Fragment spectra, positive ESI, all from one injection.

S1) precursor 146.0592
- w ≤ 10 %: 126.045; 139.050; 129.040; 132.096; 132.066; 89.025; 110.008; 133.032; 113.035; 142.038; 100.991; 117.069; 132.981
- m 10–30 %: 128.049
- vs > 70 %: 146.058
Neutral losses: H2O to 128.049. Small ions: 128.049 C9H6N+. No confident formula. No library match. Observed at 1.8 min.

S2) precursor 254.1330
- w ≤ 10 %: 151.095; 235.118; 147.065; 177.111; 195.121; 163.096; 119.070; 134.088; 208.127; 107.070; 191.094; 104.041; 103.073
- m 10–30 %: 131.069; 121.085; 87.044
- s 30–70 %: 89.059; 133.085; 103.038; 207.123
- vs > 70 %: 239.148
Small ions: 121.085 C5H13O3+, 103.038 C4H7O3+, 89.059 C4H9O2+, 87.044 C4H7O2+. No confident formula. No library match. Observed at 1.8 min.

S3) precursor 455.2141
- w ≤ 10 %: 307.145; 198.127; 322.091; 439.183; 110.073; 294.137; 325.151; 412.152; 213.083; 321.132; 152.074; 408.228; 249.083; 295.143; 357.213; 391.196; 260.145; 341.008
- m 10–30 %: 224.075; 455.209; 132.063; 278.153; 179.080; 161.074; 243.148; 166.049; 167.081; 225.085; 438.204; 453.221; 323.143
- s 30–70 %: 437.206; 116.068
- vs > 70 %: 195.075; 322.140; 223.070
No confident formula. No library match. Observed at 1.8 min.

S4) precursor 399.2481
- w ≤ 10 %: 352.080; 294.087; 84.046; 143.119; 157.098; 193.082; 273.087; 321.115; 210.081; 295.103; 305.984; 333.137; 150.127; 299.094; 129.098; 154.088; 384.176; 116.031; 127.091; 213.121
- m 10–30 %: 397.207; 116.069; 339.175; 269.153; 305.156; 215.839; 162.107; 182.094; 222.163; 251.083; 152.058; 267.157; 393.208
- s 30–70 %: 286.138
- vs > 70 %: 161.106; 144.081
Small ions: 161.106 C10H13N2+, 150.127 C10H16N+, 144.081 C10H10N+. Tentative formulas, best first: C19H32N6NaO2+ (51% of fragment height). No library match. Observed at 1.9 min.

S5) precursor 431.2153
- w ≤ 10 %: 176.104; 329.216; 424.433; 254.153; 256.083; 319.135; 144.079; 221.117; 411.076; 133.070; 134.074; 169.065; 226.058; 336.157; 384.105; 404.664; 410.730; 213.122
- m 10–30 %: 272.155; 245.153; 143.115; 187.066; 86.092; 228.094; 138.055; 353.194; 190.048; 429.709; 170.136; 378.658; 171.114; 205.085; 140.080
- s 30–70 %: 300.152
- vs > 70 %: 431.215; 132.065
Small ions: 138.055 C7H8NO2+, 132.065 C5H10NO3+. No confident formula. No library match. Observed at 1.9 min.

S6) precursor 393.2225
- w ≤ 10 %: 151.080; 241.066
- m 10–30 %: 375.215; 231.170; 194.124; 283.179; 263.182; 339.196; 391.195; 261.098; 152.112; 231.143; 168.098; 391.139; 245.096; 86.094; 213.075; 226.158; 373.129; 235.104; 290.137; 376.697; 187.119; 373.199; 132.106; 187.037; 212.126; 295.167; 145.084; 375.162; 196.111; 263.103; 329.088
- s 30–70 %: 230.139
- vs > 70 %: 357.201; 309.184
Ion formula probably C17H33N2O8+. Observed at 1.9 min.

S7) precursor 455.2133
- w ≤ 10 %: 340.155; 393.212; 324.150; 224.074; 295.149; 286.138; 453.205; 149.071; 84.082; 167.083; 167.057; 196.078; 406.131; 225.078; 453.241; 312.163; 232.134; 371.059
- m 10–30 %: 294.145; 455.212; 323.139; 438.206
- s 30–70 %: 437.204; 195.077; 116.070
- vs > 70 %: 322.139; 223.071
Neutral losses: H2O to 437.204. Small ions: 116.070 C5H10NO2+. Tentative formulas, best first: C20H31N4O8+ (82% of fragment height). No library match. Observed at 1.9 min.

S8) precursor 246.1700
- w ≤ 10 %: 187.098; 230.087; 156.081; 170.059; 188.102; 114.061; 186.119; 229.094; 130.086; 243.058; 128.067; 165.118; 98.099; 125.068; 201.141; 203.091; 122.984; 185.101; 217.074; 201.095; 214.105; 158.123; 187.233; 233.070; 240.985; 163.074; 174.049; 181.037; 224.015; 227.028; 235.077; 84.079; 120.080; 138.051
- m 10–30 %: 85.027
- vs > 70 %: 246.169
Ion formula probably C12H24NO4+. Observed at 1.9 min.

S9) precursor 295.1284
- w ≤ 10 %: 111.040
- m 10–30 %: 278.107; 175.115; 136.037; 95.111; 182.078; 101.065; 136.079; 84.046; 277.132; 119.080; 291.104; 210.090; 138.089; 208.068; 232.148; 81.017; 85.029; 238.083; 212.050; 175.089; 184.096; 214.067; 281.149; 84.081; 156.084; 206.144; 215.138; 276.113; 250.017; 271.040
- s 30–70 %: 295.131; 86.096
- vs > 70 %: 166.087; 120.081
Neutral losses: C5H7NO3 to 166.087. Small ions: 120.081 C8H10N+, 119.080 C4H11N2O2+, 86.096 C5H12N+, 85.029 C4H5O2+, 84.081 C5H10N+. Tentative formulas, best first: C14H19N2O5+ (45% of fragment height). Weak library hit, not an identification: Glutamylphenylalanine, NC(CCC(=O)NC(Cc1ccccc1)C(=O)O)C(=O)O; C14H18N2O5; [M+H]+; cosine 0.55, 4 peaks. Observed at 2.0 min.

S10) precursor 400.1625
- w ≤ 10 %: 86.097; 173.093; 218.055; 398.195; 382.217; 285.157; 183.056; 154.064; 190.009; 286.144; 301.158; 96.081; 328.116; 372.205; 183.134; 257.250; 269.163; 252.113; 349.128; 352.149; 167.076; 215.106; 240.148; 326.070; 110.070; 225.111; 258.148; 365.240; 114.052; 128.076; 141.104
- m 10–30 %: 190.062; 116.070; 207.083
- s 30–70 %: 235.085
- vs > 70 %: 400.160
Small ions: 116.070 C5H10NO2+, 96.081 C6H10N+, 86.097 C5H12N+. No confident formula. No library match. Observed at 2.0 min.

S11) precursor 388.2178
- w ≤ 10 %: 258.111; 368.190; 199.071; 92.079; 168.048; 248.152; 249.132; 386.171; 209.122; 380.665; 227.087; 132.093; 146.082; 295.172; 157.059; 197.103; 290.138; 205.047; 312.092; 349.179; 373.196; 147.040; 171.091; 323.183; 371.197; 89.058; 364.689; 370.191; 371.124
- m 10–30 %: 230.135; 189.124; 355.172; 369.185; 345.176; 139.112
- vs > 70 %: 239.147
Small ions: 171.091 C11H11N2+, 146.082 C6H12NO3+, 139.112 C9H15O+. No confident formula. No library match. Observed at 2.0 min.

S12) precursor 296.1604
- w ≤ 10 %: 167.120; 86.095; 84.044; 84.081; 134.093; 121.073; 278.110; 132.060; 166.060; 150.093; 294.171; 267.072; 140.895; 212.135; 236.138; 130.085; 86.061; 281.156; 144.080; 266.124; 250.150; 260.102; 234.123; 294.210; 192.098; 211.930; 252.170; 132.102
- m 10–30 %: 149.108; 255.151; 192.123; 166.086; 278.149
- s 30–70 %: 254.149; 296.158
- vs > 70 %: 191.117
Ion C14H22N3O4+, likely [M+H]+ of C14H21N3O4; structure open. A better scan would help confirm this. Estimated probability 0.77. Observed at 2.0 min.
Fragment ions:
  84.044: C4H6NO+
  84.081: C5H10N+
  130.085: C6H12NO2+
  132.102: C6H14NO2+
  134.093: C4H12N3O2+
  144.080: C10H10N+
  166.086: C9H12NO2+
  191.117: C11H15N2O+
  192.098: C6H14N3O4+
  234.123: C12H16N3O2+ (C2H6O2 lost)
  236.138: C12H18N3O2+ (C2H4O2 lost)
  252.170: C13H22N3O2+ (CO2 lost)
  254.149: C12H20N3O3+ (C2H2O lost)
  278.149: C14H20N3O3+ (H2O lost)
  296.158: precursor

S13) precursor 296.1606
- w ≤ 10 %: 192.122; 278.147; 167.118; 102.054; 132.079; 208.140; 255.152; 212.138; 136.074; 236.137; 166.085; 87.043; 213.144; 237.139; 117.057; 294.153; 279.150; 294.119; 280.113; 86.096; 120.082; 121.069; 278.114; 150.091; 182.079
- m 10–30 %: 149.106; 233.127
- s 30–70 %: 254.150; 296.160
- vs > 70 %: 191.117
Ion formula probably C14H22N3O4+. Estimated probability 0.80. Observed at 2.0 min.
Fragment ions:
  87.043: C4H7O2+
  102.054: C4H8NO2+
  149.106: C9H13N2+
  167.118: C9H15N2O+
  191.117: C11H15N2O+
  212.138: C10H18N3O2+ (C4H4O2 lost)
  233.127: C13H17N2O2+ (CH5NO2 lost)
  254.150: C12H20N3O3+ (C2H2O lost)
  296.160: precursor

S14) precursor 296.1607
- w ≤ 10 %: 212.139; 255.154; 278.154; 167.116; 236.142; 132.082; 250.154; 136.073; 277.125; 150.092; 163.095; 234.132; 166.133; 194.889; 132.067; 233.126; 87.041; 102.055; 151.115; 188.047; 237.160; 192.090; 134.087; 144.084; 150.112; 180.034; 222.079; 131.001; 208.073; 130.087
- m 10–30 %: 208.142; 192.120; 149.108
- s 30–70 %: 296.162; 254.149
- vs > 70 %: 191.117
Ion formula probably C14H22N3O4+. Estimated probability 0.66. Observed at 2.1 min.
Fragment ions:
  149.108: C9H13N2+
  191.117: C11H15N2O+
  212.139: C10H18N3O2+ (C4H4O2 lost)
  254.149: C12H20N3O3+ (C2H2O lost)
  296.162: precursor
Candidates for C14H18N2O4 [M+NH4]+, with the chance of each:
  2-(2-acetamidopropanoylamino)-3-phenylpropanoic acid, CC(=O)NC(C)C(=O)NC(Cc1ccccc1)C(=O)O: 15%
  something else: 85%

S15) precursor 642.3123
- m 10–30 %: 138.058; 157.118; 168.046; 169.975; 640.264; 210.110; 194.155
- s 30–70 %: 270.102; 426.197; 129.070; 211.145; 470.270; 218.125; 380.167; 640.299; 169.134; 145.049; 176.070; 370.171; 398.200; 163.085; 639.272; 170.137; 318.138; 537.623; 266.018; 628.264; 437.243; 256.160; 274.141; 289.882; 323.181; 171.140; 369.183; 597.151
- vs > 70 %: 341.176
Small ions: 169.134 C9H17N2O+, 129.070 C10H9+. No confident formula. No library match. Observed at 2.1 min.

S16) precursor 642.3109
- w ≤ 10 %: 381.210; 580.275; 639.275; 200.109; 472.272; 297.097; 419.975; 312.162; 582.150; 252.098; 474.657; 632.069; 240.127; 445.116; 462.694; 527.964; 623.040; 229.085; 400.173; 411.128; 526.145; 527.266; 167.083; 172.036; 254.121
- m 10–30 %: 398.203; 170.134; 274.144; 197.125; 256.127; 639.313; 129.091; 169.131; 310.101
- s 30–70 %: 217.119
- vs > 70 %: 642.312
Ion formula probably C27H44N7O11+. This spectrum alone may not be enough to confirm it. Estimated probability 0.54. Observed at 2.1 min.
Fragment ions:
  129.091: C7H13O2+
  229.085: C14H13O3+
  274.144: C16H20NO3+
  312.162: C8H22N7O6+
  411.128: C19H23O10+
  445.116: C14H19N7O10+•
  527.266: C19H39N6O11+
  642.312: precursor

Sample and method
Organism or sample type: Homo sapiens
Instrument: maXis
Study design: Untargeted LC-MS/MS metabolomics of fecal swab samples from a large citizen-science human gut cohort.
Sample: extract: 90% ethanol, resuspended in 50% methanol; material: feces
Title: AmericanGut3K dataset
MassIVE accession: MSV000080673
